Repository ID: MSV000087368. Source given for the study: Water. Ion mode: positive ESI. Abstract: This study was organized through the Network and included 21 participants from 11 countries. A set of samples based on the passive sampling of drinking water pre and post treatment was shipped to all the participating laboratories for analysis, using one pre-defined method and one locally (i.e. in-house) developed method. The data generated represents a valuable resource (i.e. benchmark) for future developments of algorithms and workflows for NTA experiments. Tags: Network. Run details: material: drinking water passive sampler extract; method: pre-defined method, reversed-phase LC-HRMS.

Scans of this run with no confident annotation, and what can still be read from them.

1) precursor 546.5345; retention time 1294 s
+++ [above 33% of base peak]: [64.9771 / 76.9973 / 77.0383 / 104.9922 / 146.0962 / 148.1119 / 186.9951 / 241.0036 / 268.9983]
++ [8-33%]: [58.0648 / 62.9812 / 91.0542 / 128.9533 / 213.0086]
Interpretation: By mass alone: 148.1119 C10H14N+, 91.0542 C7H7+, 77.0383 C6H5+, 58.0648 C3H8N+.

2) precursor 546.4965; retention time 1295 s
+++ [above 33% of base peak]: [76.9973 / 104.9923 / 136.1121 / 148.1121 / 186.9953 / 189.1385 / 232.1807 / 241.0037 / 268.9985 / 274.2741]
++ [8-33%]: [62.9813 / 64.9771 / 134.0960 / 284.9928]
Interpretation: By mass alone: 148.1121 C10H14N+, 136.1121 C9H14N+.

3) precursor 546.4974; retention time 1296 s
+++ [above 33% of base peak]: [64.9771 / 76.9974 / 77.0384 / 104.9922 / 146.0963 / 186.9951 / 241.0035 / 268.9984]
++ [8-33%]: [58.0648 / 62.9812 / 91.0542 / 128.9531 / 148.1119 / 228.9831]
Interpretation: By mass alone: 148.1119 C10H14N+, 91.0542 C7H7+, 77.0384 C6H5+, 58.0648 C3H8N+.

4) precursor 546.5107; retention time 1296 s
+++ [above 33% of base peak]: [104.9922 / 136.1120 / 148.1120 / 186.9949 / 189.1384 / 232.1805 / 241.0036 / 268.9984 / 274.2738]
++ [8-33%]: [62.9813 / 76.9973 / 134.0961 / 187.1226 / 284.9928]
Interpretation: By mass alone: 148.1120 C10H14N+, 136.1120 C9H14N+, 134.0961 C9H12N+.

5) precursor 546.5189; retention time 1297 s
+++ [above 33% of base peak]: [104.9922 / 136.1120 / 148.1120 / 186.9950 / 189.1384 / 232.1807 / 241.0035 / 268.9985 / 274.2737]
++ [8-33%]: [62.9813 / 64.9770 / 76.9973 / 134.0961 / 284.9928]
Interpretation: By mass alone: 148.1120 C10H14N+, 136.1120 C9H14N+, 134.0961 C9H12N+.

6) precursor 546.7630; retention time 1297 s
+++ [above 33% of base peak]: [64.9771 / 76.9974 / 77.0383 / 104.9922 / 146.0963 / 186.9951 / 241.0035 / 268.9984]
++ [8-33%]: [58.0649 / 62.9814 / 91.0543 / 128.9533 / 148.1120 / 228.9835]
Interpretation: By mass alone: 148.1120 C10H14N+, 91.0543 C7H7+, 77.0383 C6H5+, 58.0649 C3H8N+.

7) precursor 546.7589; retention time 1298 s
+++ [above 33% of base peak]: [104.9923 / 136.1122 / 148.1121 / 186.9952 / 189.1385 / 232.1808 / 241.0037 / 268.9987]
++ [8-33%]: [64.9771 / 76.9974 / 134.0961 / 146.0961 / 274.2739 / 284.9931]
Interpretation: By mass alone: 148.1121 C10H14N+, 136.1122 C9H14N+, 134.0961 C9H12N+.

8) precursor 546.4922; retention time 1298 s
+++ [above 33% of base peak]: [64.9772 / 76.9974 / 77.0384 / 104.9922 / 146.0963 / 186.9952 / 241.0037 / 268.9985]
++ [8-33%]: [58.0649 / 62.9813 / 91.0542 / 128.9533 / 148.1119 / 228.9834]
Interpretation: By mass alone: 148.1119 C10H14N+, 91.0542 C7H7+, 77.0384 C6H5+, 58.0649 C3H8N+.

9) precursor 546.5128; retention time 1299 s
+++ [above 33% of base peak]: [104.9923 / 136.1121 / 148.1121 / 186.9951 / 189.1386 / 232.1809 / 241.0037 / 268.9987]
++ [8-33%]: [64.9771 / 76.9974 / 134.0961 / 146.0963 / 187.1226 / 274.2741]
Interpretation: By mass alone: 148.1121 C10H14N+, 136.1121 C9H14N+, 134.0961 C9H12N+.

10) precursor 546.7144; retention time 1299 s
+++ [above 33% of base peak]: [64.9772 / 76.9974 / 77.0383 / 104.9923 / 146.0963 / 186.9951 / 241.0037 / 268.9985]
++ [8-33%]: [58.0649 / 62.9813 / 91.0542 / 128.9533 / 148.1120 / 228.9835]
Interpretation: By mass alone: 148.1120 C10H14N+, 91.0542 C7H7+, 77.0383 C6H5+, 58.0649 C3H8N+.

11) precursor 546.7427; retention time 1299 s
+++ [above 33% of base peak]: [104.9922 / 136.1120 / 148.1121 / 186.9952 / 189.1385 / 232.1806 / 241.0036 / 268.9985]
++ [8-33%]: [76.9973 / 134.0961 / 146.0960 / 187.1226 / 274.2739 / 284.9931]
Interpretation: By mass alone: 148.1121 C10H14N+, 136.1120 C9H14N+, 134.0961 C9H12N+.

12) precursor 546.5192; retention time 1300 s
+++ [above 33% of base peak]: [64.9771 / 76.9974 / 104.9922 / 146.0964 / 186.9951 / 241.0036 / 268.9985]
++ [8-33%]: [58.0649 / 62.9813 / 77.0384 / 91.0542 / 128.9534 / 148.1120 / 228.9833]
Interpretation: By mass alone: 148.1120 C10H14N+, 91.0542 C7H7+, 77.0384 C6H5+, 58.0649 C3H8N+.

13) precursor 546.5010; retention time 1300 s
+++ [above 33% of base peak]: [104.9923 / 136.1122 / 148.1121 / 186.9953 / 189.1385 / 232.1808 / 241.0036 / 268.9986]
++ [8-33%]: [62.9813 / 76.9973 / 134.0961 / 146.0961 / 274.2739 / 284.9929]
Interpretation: By mass alone: 148.1121 C10H14N+, 136.1122 C9H14N+, 134.0961 C9H12N+.

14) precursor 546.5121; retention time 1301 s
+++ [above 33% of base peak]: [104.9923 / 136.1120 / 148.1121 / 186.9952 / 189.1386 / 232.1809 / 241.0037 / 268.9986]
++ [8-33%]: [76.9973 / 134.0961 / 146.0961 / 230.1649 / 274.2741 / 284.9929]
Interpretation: By mass alone: 148.1121 C10H14N+, 136.1120 C9H14N+, 134.0961 C9H12N+.

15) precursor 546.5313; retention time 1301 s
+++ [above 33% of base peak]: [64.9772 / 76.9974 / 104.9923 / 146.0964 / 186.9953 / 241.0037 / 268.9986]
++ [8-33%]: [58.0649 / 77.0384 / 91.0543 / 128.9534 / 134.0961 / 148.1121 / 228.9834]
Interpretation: By mass alone: 148.1121 C10H14N+, 134.0961 C9H12N+, 91.0543 C7H7+, 77.0384 C6H5+, 58.0649 C3H8N+.

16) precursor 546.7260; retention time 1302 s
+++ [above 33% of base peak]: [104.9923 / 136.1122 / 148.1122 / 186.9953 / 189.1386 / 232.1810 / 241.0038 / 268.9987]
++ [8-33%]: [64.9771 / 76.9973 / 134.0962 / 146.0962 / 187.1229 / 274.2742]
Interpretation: By mass alone: 148.1122 C10H14N+, 136.1122 C9H14N+, 134.0962 C9H12N+.

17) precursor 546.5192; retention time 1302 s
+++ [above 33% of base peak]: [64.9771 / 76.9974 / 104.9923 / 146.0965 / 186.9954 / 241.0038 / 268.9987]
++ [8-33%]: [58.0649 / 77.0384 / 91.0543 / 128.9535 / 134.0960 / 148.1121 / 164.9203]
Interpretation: By mass alone: 148.1121 C10H14N+, 91.0543 C7H7+, 77.0384 C6H5+, 58.0649 C3H8N+.

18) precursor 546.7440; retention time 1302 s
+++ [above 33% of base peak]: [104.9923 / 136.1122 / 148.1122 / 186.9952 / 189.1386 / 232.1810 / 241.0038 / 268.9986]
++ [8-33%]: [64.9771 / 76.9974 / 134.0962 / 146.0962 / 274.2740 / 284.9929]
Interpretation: By mass alone: 148.1122 C10H14N+, 136.1122 C9H14N+, 134.0962 C9H12N+.

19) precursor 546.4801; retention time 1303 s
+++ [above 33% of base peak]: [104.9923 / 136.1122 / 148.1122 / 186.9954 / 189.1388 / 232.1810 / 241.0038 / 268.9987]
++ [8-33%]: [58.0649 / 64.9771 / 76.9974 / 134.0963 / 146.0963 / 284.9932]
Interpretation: By mass alone: 148.1122 C10H14N+, 136.1122 C9H14N+, 134.0963 C9H12N+, 58.0649 C3H8N+.

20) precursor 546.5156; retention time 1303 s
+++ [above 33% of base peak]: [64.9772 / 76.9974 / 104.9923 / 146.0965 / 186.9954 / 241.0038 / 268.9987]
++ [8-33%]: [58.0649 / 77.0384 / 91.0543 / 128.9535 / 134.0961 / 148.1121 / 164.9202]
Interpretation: By mass alone: 148.1121 C10H14N+, 134.0961 C9H12N+, 91.0543 C7H7+, 77.0384 C6H5+, 58.0649 C3H8N+.

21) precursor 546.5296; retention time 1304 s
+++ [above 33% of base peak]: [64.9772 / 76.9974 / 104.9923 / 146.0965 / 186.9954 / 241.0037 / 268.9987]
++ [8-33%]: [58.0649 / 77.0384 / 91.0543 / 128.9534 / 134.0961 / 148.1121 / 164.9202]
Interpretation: By mass alone: 148.1121 C10H14N+, 134.0961 C9H12N+, 91.0543 C7H7+, 77.0384 C6H5+, 58.0649 C3H8N+.

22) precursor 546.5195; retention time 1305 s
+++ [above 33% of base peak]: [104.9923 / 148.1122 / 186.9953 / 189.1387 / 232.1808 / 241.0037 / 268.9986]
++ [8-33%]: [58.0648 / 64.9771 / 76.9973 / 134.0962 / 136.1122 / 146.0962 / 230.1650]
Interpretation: By mass alone: 148.1122 C10H14N+, 136.1122 C9H14N+, 134.0962 C9H12N+, 58.0648 C3H8N+.

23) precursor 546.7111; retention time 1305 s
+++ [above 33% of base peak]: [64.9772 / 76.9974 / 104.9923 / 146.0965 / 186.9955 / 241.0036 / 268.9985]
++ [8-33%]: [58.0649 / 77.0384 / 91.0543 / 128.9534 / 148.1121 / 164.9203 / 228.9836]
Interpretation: By mass alone: 148.1121 C10H14N+, 91.0543 C7H7+, 77.0384 C6H5+, 58.0649 C3H8N+.

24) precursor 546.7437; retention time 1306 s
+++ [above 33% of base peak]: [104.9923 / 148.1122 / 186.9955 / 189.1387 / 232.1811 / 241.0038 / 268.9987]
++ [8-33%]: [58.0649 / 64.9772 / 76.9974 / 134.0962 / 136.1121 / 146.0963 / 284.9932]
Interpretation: By mass alone: 148.1122 C10H14N+, 136.1121 C9H14N+, 134.0962 C9H12N+, 58.0649 C3H8N+.

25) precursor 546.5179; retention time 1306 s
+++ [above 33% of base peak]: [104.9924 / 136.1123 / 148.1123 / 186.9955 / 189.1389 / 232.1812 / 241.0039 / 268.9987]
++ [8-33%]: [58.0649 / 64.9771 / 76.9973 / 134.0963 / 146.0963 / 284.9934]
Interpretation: By mass alone: 148.1123 C10H14N+, 136.1123 C9H14N+, 134.0963 C9H12N+, 58.0649 C3H8N+.

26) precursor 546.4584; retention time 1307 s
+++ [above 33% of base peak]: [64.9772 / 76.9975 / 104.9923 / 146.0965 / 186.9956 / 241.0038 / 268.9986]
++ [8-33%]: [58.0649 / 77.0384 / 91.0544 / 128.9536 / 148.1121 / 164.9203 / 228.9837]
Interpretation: By mass alone: 148.1121 C10H14N+, 91.0544 C7H7+, 77.0384 C6H5+, 58.0649 C3H8N+.

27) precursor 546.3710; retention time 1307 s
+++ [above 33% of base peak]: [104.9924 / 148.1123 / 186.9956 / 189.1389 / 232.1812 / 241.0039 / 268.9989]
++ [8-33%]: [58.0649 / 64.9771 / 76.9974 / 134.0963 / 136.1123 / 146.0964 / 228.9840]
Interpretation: By mass alone: 148.1123 C10H14N+, 136.1123 C9H14N+, 134.0963 C9H12N+, 58.0649 C3H8N+.

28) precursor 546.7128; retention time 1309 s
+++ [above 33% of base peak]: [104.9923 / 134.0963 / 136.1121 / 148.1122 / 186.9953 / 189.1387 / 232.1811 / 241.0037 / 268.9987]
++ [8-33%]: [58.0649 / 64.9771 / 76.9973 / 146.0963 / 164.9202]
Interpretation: By mass alone: 148.1122 C10H14N+, 136.1121 C9H14N+, 134.0963 C9H12N+, 58.0649 C3H8N+.

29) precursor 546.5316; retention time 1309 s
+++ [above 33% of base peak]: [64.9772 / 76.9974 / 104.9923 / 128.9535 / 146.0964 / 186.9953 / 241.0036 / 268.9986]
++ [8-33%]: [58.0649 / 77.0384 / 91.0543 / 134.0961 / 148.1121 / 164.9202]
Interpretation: By mass alone: 148.1121 C10H14N+, 134.0961 C9H12N+, 91.0543 C7H7+, 77.0384 C6H5+, 58.0649 C3H8N+.
